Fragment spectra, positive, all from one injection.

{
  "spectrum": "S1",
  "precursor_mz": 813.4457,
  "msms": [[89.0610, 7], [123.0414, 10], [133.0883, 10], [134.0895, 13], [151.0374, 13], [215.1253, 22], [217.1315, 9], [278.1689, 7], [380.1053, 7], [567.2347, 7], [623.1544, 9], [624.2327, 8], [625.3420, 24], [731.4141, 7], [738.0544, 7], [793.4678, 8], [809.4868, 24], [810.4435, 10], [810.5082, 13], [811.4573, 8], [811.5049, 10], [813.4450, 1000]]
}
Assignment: Unknown. It comes off at 3.8 min.

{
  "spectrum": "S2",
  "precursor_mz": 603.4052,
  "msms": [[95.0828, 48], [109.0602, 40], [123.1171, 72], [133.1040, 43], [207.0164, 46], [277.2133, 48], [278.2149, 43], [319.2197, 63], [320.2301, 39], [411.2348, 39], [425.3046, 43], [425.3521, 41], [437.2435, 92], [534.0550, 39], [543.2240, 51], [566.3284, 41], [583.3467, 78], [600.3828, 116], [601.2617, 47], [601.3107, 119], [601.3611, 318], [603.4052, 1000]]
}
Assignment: Small ions: 123.1171 C9H15+. It comes off at 5.5 min.

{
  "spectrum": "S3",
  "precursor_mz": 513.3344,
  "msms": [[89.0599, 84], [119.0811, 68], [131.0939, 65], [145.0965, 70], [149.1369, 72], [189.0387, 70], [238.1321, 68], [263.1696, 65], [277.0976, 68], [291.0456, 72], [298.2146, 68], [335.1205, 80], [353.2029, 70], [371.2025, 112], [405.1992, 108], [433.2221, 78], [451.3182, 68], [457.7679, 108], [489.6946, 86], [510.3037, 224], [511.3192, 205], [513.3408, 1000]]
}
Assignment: Small ions: 145.0965 C6H13N2O2+, 119.0811 C4H11N2O2+, 89.0599 C4H9O2+. It comes off at 5.6 min.

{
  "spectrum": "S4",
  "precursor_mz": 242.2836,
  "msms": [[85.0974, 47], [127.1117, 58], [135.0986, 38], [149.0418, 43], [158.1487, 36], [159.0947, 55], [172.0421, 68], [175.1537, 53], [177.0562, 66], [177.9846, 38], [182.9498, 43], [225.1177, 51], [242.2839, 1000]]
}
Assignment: Ion formula probably C16H36N+. This scan alone may not settle the call. It comes off at 6.0 min.

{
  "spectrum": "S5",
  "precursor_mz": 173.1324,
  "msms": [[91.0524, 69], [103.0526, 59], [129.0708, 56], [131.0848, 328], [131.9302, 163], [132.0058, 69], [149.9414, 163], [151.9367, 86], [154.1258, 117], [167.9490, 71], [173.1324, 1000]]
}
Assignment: Ion formula probably C13H17+. It comes off at 6.3 min.

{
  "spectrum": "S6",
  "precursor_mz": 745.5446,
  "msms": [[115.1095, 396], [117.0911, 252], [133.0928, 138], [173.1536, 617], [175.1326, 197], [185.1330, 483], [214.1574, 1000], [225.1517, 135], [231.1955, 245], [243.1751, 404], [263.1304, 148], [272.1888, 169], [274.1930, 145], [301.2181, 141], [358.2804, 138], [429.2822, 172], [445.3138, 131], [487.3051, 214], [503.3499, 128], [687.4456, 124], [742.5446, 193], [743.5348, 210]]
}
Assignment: Small ions: 173.1536 C10H21O2+, 117.0911 C6H13O2+. It comes off at 9.3 min.

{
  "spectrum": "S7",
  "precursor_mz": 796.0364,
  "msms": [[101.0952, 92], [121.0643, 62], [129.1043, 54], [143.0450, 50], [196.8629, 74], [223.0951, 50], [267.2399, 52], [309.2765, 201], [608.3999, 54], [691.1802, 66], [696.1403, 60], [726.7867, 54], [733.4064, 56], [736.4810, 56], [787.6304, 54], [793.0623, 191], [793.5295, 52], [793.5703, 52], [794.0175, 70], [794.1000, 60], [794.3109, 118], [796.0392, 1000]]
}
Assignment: Small ions: 143.0450 C5H7N2O3+, 121.0643 C8H9O+. It comes off at 10.0 min.
